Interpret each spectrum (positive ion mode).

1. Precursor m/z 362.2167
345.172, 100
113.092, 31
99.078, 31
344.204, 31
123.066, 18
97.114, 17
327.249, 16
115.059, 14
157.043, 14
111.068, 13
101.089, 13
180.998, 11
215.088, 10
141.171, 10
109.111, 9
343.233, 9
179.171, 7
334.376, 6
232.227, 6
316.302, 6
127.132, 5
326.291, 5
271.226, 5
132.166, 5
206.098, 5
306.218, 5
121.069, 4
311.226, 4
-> Composition C17H32NO7+; not identified further. A better scan would help confirm this. Much of the strong signal is not assigned to this ion. Elutes at 448 s.

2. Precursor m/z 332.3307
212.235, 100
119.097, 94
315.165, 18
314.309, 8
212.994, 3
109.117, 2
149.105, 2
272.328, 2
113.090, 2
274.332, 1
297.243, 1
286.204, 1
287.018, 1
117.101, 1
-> Composition C23H42N+; not identified further. A better scan would help confirm this. Much of the strong signal is not assigned to this ion. Elutes at 449 s.

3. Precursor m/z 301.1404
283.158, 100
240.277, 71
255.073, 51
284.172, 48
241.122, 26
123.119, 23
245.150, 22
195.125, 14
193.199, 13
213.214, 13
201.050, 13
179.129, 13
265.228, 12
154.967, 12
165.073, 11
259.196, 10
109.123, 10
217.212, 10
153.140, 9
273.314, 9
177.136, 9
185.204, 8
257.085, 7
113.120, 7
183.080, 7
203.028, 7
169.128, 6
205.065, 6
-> Best ion formula, uncertain: C16H22NaO4+. Much of the strong signal is not assigned to this ion. Elutes at 451 s.

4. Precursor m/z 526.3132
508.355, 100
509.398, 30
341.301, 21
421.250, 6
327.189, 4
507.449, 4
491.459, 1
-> Best ion formula, uncertain: C24H49NO9P+. Much of the strong signal is not assigned to this ion. Elutes at 453 s.

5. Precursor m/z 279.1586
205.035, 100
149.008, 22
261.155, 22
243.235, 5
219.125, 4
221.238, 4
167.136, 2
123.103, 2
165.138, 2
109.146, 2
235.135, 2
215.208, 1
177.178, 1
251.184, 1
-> Composition C16H23O4+; not identified further. A better scan would help confirm this. Much of the strong signal is not assigned to this ion. Elutes at 456 s.

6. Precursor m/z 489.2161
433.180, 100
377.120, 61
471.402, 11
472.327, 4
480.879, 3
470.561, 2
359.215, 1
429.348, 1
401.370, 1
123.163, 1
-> Candidate ion formulas, none certain: C32H29N2O3+ (58% of fragment height). Elutes at 460 s.

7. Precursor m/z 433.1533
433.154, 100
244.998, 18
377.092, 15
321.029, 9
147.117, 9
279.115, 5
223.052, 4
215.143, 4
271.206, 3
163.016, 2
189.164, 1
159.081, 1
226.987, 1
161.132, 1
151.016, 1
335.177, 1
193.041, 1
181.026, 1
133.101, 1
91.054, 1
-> Candidate ion formulas, none certain: C24H27NaO4P+ (100% of fragment height). Losses from the precursor: C4H8 to 377.092. By mass alone: 161.132 C12H17+, 147.117 C11H15+. Elutes at 463 s.

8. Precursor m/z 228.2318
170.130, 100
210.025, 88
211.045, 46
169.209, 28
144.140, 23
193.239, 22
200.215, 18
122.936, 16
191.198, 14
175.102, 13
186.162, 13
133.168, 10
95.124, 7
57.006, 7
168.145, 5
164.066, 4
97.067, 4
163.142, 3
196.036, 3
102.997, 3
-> Best ion formula, uncertain: C14H30NO+. A better scan would help confirm this. Much of the strong signal is not assigned to this ion. Elutes at 464 s.

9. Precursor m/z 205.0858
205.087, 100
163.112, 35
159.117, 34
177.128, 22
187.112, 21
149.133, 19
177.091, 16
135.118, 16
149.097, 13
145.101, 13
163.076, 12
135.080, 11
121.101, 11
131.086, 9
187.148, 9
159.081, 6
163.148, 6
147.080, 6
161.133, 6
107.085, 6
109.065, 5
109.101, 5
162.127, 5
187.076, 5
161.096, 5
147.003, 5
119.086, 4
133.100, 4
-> Best ion formula, uncertain: C12H13O3+. A better scan would help confirm this. Elutes at 470 s.

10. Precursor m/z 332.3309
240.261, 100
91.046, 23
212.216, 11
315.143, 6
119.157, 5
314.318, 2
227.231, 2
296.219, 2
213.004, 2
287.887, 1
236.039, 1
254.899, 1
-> Best ion formula, uncertain: C23H42N+. A better scan would help confirm this. Elutes at 472 s.

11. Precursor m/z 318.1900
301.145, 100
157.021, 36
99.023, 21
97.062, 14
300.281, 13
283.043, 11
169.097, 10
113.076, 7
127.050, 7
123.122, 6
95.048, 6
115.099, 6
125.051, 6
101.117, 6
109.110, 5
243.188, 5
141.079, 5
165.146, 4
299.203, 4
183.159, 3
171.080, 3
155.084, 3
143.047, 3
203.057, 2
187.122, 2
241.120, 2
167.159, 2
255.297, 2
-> Composition C15H28NO6+; not identified further. A better scan would help confirm this. Much of the strong signal is not assigned to this ion. Elutes at 474 s.

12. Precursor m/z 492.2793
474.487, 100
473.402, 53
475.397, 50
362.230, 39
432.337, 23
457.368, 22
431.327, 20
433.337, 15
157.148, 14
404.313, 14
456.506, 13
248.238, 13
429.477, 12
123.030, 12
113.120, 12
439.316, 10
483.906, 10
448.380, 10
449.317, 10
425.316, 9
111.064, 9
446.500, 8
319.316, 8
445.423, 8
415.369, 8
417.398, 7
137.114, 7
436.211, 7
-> Composition C23H42NO10+; not identified further. A better scan would help confirm this. Much of the strong signal is not assigned to this ion. Elutes at 478 s.

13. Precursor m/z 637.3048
581.244, 100 C29H43O8P2+ loss of C4H8
525.182, 42 C25H35O8P2+ loss of C8H16
582.248, 24
393.088, 20 C15H23O8P2+
637.308, 13 C33H51O8P2+ precursor
337.025, 9
526.186, 9
469.120, 5 C21H27O8P2+ loss of C12H24
394.091, 2
147.117, 2
239.048, 2
295.110, 1
-> Best ion formula, uncertain: C33H51O8P2+. Confidence 0.58. Elutes at 479 s.
Ranked candidates for C33H50O8P2 [M+H]+: 47% CC(C)(C)c1ccc(OP2(=O)OCC3(CO2)COP(=O)(Oc2ccc(C(C)(C)C)cc2C(C)(C)C)OC3)c(C(C)(C)C)c1; 53% other

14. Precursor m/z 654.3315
581.243, 100 C29H43O8P2+ loss of C4H11N
637.305, 28 C33H51O8P2+ loss of NH3
525.184, 17
526.166, 8
393.085, 5 C15H23O8P2+
337.016, 4
469.102, 4
230.811, 4
648.011, 3
274.711, 3
483.177, 3
639.747, 3
578.519, 3
372.251, 3
561.762, 3
465.719, 3
117.834, 3
533.598, 3
149.168, 3
290.213, 3
501.469, 3
271.889, 3
415.708, 3
626.456, 3
141.076, 3
104.061, 3
223.219, 2
-> Tentatively CC(C)(C)c1ccc(OP2(=O)OCC3(CO2)COP(=O)(Oc2ccc(C(C)(C)C)cc2C(C)(C)C)OC3)c(C(C)(C)C)c1 (C33H50O8P2, [M+NH4]+). A better scan would help confirm this. Confidence 0.60. Elutes at 482 s.
Ranked candidates for C33H50O8P2 [M+NH4]+: 60% CC(C)(C)c1ccc(OP2(=O)OCC3(CO2)COP(=O)(Oc2ccc(C(C)(C)C)cc2C(C)(C)C)OC3)c(C(C)(C)C)c1; 40% other

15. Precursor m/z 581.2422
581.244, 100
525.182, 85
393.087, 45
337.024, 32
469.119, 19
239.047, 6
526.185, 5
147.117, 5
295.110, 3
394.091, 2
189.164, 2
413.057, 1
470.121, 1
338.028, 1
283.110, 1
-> Losses from the precursor: C4H8 to 525.182. By mass alone: 147.117 C11H15+. Elutes at 483 s.

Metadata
Species: Homo sapiens
MS platform: LTQ Orbitrap Velos
Time: 72 h
Extract: chloroform/methanol lipid phase (MPLEx)
Method: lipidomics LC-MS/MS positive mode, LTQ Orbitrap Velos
Treatment: mock infection (no virus)
Material: hepatocarcinoma cell line cells
Study: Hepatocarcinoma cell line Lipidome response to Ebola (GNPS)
